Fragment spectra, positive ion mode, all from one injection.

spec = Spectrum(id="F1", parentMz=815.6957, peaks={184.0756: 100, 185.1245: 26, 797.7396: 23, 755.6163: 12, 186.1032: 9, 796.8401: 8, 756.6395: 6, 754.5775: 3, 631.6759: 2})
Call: Ion formula probably C47H94N2O6P+. What was isolated is the M+2 isotope of that ion. RT = 1403 s

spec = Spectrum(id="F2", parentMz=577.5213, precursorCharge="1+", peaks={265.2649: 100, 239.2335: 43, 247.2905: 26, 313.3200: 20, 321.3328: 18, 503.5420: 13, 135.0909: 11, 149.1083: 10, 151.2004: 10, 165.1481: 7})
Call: The ion is C37H69O4+. This scan alone may not settle the call. Some main peaks are unassigned, so the spectrum may be mixed. RT = 1407 s

spec = Spectrum(id="F3", parentMz=752.5598, precursorCharge="1+", peaks={164.0094: (100, "C2H8NNaO4P+"), 709.5189: (99, "C39H75NaO7P+"), 120.9669: 57, 307.3015: (36, "C21H39O+"), 589.5593: (32, "C39H73O3+"), 611.5410: (27, "C39H72NaO3+"), 441.2403: (27, "C21H39NaO6P+"), 752.5597: (15, "C41H80NNaO7P+ precursor"), 145.9987: (14, "C2H6NNaO3P+"), 95.0861: (10, "C7H11+")})
Call: Likely formula C41H80NO7P ([M+Na]+, ion C41H80NNaO7P+). This scan alone may not settle the call. RT = 1395 s

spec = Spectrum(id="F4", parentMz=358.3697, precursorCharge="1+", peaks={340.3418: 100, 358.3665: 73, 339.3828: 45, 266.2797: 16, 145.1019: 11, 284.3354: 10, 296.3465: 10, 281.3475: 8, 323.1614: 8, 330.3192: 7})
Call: Ion formula probably C22H48NO2+. RT = 1366 s

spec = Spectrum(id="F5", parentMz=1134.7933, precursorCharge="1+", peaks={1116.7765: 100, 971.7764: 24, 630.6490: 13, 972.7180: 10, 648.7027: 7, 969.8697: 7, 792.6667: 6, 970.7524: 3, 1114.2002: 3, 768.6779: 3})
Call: Ion formula probably C60H112NO18+. This scan alone may not settle the call. RT = 1376 s

spec = Spectrum(id="F6", parentMz=780.5943, precursorCharge="1+", peaks={762.5867: (100, "C45H81NO6P+"), 294.3467: 22, 639.6152: 17, 418.3334: (13, "C26H44NO3+"), 390.3605: (9, "C22H48NO4+"), 736.6404: 6, 512.4293: 6, 721.5341: 4, 466.3920: 3, 364.3500: 3})
Call: Ion formula probably C45H83NO7P+. RT = 1375 s

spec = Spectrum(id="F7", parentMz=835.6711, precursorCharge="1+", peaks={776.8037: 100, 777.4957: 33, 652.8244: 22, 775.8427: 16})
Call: The ion is C47H93N2NaO6P+. This scan alone may not settle the call. Some main peaks are unassigned, so the spectrum may be mixed. RT = 1402 s

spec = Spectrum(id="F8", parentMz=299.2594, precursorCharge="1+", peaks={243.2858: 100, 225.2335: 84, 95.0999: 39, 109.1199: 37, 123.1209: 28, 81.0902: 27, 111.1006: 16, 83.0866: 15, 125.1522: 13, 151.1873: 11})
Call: The ion is C18H35O3+. This scan alone may not settle the call. Some main peaks are unassigned, so the spectrum may be mixed. RT = 1373 s

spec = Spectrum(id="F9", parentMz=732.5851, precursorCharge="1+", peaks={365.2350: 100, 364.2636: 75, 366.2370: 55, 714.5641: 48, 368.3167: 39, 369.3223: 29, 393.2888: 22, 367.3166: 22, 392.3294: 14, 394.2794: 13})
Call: Ion formula probably C41H81NO7P+. What was isolated is the M+2 isotope of that ion. RT = 1388 s

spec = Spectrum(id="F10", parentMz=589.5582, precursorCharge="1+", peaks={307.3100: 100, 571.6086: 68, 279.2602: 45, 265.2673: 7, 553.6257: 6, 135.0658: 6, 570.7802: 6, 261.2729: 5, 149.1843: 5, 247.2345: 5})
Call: Ion formula probably C39H73O3+. This scan alone may not settle the call. Some main peaks are unassigned, so the spectrum may be mixed. RT = 1390 s

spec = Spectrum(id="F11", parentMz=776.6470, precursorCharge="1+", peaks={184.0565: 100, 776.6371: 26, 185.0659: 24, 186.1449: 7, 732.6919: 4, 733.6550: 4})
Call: Ion formula probably C44H89NO7P+. What was isolated is the M+2 isotope of that ion. RT = 1392 s

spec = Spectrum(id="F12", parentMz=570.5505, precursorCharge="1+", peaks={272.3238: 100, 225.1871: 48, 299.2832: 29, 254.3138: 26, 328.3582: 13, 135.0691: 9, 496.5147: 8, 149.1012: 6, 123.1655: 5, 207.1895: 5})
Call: Ion formula probably C35H72NO4+. This scan alone may not settle the call. Some main peaks are unassigned, so the spectrum may be mixed. RT = 1371 s

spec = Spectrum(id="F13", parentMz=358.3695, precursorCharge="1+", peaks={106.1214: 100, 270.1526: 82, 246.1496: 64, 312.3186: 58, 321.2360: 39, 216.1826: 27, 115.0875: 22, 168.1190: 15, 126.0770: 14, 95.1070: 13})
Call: Ion formula probably C22H48NO2+. Some main peaks are unassigned, so the spectrum may be mixed. RT = 1391 s

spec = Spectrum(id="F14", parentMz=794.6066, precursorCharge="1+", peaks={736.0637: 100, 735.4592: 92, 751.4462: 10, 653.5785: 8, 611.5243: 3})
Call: The ion is C44H86NNaO7P+. This scan alone may not settle the call. Some main peaks are unassigned, so the spectrum may be mixed. RT = 1381 s

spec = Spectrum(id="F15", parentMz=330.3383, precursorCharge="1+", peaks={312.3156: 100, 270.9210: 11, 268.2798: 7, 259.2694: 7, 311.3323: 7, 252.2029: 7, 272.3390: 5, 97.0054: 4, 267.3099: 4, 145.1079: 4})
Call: Ion formula probably C20H44NO2+. Some main peaks are unassigned, so the spectrum may be mixed. RT = 1385 s

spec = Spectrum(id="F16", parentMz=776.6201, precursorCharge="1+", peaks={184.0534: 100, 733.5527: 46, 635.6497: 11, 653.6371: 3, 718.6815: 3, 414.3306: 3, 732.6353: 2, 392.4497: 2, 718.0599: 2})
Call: Tentatively the lipid PC 35:0 (C43H86NO8P, [M+H]+). RT = 1368 s

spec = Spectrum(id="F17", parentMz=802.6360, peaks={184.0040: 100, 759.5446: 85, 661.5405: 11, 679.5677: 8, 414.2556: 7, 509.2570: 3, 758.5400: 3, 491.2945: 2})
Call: Ion formula probably C45H89NO8P+. This scan alone may not settle the call. RT = 1379 s

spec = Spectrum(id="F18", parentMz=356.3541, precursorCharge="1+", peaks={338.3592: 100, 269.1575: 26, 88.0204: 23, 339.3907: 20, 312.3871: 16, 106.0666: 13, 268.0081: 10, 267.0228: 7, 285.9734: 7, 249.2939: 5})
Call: Ion formula probably C22H46NO2+. Some main peaks are unassigned, so the spectrum may be mixed. RT = 1382 s

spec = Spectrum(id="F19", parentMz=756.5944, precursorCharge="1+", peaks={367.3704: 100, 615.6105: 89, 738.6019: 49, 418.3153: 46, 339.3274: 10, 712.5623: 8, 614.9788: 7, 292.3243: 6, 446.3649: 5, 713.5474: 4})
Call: Ion formula probably C43H83NO7P+. This scan alone may not settle the call. Some main peaks are unassigned, so the spectrum may be mixed. RT = 1388 s

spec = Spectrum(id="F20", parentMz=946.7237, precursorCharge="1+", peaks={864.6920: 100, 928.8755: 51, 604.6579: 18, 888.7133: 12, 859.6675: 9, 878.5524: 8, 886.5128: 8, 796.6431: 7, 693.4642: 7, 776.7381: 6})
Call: Ion formula probably C52H100NO13+. This scan alone may not settle the call. RT = 1399 s

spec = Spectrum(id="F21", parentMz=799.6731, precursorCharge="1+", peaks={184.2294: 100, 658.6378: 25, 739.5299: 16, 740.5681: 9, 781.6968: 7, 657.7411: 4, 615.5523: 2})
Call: The ion is C46H92N2O6P+. This scan alone may not settle the call. Some main peaks are unassigned, so the spectrum may be mixed. RT = 1370 s

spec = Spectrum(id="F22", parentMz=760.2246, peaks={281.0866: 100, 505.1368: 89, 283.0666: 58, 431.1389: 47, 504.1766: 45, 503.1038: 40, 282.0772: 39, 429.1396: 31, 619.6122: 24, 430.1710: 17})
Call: Reads as siloxane background ion. This scan alone may not settle the call. RT = 1378 s

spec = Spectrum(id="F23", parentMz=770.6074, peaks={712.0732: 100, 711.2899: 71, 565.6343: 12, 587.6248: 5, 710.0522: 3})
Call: Ion formula probably C42H86NNaO7P+. This scan alone may not settle the call. Some main peaks are unassigned, so the spectrum may be mixed. RT = 1379 s

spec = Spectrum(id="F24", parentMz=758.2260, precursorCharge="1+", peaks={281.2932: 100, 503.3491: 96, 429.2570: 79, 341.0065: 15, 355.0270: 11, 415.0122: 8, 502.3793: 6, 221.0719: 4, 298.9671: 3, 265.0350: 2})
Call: Reads as siloxane background ion. This scan alone may not settle the call. RT = 1378 s

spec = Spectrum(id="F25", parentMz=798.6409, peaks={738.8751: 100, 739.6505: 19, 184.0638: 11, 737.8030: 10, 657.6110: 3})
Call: Ion formula probably C46H89NO7P+. This scan alone may not settle the call. Some main peaks are unassigned, so the spectrum may be mixed. RT = 1385 s

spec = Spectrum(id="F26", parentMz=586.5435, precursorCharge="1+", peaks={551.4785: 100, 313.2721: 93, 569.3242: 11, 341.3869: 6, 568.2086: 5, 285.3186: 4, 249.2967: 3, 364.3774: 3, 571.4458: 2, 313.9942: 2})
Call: Ion formula probably C35H72NO5+. Some main peaks are unassigned, so the spectrum may be mixed. RT = 1404 s

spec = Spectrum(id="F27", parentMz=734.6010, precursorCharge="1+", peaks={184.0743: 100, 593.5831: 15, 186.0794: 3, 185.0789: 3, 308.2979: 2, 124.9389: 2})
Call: Ion formula probably C41H83NO7P+. What was isolated is the M+2 isotope of that ion. RT = 1400 s

spec = Spectrum(id="F28", parentMz=732.5927, precursorCharge="1+", peaks={340.2947: 100, 591.5746: (98, "C39H75O3+"), 339.2913: (58, "C21H39O3+"), 341.2976: 57, 184.0744: (44, "C5H15NO4P+"), 368.3261: 33, 369.3292: 25, 367.3224: (23, "C23H43O3+"), 393.2975: 14, 394.3004: 10})
Call: Ion formula probably C41H83NO7P+. Likely class: Glycerophospholipids. RT = 1397 s

spec = Spectrum(id="F29", parentMz=796.6225, precursorCharge="1+", peaks={737.5491: (100, "C41H79NaO7P+"), 146.9825: (61, "C2H5NaO4P+"), 591.5740: 51, 613.5561: (26, "C39H74NaO3+"), 184.0744: 6})
Call: Ion formula probably C44H88NNaO7P+. Likely class: Glycerophospholipids. RT = 1393 s

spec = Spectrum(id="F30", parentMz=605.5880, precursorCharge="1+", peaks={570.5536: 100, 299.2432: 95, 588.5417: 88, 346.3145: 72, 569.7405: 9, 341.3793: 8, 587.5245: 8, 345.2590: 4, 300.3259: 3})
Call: Reads as inorganic or metal-containing ion. This scan alone may not settle the call. RT = 1371 s

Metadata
Source: Homo sapiens
Acquired on: LTQ Orbitrap Velos
Preparation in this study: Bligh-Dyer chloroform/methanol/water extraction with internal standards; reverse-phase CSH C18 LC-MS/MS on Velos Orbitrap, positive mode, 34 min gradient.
Time: 48 h
Strain: HEK293T
Treatment: viral protein NSP13 plasmid
Material: cells
Study: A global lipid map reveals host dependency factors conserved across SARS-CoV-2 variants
